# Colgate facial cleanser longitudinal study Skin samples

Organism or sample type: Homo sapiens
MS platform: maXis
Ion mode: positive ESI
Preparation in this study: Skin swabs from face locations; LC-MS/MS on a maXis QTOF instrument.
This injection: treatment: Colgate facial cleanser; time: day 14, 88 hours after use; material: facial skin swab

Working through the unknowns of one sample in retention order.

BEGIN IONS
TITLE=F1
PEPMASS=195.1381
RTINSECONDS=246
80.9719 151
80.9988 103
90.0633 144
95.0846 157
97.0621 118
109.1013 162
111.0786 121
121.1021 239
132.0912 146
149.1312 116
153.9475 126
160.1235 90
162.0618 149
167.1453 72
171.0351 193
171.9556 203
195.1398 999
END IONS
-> Fragments: 121.1021 C9H13+, 109.1013 C8H13+, 95.0846 C7H11+. Ion formula probably C12H19O2+.

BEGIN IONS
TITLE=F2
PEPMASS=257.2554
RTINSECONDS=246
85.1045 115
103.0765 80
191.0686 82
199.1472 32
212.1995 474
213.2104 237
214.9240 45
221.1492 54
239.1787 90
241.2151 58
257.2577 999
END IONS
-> Mass differences fit C2H7N to 212.1995. Formula: undetermined. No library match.

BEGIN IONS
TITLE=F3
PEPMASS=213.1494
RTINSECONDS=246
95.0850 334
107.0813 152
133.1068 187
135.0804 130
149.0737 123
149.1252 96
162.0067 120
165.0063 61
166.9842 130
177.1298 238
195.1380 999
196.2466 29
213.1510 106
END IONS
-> Mass differences fit 2 H2O to 177.1298. Peaks explained: 195.1380 C12H19O2+, 95.0850 C7H11+. Ion C12H21O3+, likely [M+H]+ of C12H20O3; structure open.
Structure candidates for C12H20O3 [M+H]+, most likely first: 7-pentyl-1,6-dioxaspiro[4.4]nonan-2-one, CCCCCC1CCC2(CCC(=O)O2)O1 (16%) | other (84%)

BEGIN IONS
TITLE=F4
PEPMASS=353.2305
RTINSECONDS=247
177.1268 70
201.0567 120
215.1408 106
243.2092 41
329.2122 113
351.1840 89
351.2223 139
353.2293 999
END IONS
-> Ion formula probably C20H33O5+. This scan alone may not settle the call.

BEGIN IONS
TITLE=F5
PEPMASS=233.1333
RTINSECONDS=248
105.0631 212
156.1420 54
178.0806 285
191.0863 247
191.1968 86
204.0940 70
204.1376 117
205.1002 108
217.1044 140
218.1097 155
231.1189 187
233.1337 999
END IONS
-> Mass differences fit C3H6 to 191.0863. Composition C18H17+; not identified further. This scan alone may not settle the call.

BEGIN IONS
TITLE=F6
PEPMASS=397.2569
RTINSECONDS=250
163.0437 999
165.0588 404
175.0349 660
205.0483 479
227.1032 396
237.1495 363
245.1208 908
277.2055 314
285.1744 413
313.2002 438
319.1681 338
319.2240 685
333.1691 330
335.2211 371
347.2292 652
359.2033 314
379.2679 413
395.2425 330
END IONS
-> Ion formula probably C20H38NaO6+. This ion alone may not settle the call.

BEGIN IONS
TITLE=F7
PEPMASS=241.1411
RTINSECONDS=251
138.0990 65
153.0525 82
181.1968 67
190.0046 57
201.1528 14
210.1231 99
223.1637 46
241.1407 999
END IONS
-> Composition C11H22NaO4+; not identified further. This ion alone may not settle the call.

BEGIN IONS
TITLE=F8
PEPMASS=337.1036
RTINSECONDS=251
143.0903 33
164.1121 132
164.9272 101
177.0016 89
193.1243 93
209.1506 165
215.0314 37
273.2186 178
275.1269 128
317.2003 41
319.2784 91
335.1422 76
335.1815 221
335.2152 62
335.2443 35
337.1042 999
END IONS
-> Ion formula probably C18H18NaO5+. This ion alone may not settle the call.

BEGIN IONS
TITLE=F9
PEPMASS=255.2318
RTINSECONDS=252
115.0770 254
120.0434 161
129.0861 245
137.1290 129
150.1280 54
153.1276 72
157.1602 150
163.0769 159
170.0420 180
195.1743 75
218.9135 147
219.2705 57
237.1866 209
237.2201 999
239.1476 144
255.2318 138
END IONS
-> Peaks explained: 237.2201 C16H29O+, 195.1743 C13H23O+. Ion C16H31O2+, likely [M+H]+ of C16H30O2; structure open.

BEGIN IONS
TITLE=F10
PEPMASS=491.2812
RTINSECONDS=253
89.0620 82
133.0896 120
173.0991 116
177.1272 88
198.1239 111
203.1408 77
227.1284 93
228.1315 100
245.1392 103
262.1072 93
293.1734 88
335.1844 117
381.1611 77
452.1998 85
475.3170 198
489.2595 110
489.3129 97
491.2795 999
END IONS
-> Ion formula probably C22H44NaO10+. This ion alone may not settle the call.

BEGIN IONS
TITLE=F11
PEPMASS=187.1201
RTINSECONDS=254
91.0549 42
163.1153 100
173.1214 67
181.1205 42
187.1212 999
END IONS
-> Composition C10H16N2Na+; not identified further. This ion alone may not settle the call.

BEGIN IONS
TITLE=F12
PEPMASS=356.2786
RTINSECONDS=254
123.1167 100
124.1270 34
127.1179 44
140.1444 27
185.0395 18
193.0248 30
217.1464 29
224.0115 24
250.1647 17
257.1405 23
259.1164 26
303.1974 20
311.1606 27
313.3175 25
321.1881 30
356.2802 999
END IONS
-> Fragment formulas: 140.1444 C9H18N+, 123.1167 C9H15+. Ion formula probably C20H38NO4+.

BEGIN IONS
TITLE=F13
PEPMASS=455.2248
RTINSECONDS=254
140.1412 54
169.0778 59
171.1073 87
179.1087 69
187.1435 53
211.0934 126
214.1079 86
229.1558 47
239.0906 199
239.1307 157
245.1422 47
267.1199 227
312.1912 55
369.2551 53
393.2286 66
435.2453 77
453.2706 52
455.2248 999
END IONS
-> Composition C21H36NaO9+; not identified further. This ion alone may not settle the call.

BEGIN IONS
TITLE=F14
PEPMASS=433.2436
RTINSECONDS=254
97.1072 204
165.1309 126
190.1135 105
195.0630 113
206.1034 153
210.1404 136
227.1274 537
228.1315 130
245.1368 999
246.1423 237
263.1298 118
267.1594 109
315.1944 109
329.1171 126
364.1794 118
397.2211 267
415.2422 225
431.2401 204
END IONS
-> Ion formula probably C21H37O9+.

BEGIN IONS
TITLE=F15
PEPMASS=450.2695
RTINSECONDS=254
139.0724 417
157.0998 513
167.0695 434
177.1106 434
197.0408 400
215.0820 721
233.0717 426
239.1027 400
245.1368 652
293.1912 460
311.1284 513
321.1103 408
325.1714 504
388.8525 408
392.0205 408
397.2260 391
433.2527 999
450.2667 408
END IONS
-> Composition C21H40NO9+; not identified further. This scan alone may not settle the call.

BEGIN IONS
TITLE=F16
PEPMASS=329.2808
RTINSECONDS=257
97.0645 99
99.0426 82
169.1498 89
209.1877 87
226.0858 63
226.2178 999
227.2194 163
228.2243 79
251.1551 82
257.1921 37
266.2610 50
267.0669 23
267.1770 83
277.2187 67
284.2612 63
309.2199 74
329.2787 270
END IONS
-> Tentative formulas, best first: C18H37N2O3+ (30% of fragment height). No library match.

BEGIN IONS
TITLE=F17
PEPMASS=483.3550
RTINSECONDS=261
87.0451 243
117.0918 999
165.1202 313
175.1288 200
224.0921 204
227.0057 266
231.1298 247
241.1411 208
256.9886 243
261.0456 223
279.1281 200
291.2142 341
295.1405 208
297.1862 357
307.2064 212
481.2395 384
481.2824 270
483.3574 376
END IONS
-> Ion formula probably C24H51O9+. This scan alone may not settle the call. Much of the strong signal is not assigned to this ion.

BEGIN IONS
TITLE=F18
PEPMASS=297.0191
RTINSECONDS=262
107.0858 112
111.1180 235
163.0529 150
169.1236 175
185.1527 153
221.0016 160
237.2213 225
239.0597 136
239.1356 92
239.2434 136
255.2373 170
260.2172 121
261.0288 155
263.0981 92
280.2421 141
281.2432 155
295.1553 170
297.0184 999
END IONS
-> Ion formula probably C9H17Cl2NaO3P+. This ion alone may not settle the call.

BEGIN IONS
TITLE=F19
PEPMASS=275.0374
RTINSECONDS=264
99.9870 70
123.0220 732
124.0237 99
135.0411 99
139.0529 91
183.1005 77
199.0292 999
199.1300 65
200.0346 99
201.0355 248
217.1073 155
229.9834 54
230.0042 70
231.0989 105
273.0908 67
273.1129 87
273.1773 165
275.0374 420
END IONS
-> Ion formula probably C9H18Cl2O3P+. This scan alone may not settle the call.

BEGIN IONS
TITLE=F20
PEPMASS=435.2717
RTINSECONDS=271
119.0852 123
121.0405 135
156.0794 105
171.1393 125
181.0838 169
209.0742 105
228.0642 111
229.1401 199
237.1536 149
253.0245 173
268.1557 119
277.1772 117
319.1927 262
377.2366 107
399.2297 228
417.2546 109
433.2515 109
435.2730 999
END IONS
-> Ion formula probably C25H39O6+. This scan alone may not settle the call.

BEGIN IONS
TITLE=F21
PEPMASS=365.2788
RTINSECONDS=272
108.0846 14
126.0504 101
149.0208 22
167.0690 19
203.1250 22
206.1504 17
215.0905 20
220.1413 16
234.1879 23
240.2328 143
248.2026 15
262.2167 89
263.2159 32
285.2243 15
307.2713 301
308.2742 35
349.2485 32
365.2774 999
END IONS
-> Fragment formulas: 307.2713 C17H36N2NaO+, 240.2328 C15H30NO+. [M+Na]+ of C19H38N2O3; probably Lauramidopropyl betaine, CCCCCCCCCCCC(=O)NCCC[N+](C)(C)CC(=O)[O-] or a near isomer.
Structure candidates for C19H38N2O3 [M+Na]+, most likely first: Lauramidopropyl betaine, CCCCCCCCCCCC(=O)NCCC[N+](C)(C)CC(=O)[O-] (89%) | other (11%)

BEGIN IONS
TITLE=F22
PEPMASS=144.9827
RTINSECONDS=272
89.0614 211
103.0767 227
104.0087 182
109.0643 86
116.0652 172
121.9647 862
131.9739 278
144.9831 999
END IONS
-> Ion formula probably C5H2N2NaS+. Much of the strong signal is not assigned to this ion.

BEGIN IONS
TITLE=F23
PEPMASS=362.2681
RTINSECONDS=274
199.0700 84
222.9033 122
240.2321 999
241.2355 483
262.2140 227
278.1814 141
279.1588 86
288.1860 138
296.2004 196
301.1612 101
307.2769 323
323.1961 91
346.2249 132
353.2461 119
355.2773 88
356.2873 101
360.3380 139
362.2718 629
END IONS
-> Main product ions: 296.2004 C20H26NO+, 240.2321 C15H30NO+. Composition C22H36NO3+; not identified further.

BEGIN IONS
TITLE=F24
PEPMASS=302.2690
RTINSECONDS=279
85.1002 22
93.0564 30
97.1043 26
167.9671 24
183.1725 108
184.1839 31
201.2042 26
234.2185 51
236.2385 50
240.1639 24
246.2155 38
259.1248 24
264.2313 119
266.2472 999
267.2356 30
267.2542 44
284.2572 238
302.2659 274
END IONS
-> Mass differences fit 2 H2O to 266.2472. Fragment formulas: 284.2572 C17H34NO2+, 266.2472 C17H32NO+, 236.2385 C16H30N+. A weak lead: SPB 17:1;O3, C17H35NO3, [M+H]+.

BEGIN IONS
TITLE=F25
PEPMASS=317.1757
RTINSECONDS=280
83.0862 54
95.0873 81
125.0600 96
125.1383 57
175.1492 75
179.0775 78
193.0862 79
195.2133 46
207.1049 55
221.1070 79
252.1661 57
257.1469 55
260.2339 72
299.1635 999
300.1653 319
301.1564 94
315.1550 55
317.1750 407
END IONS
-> Ion formula probably C19H25O4+. This scan alone may not settle the call.
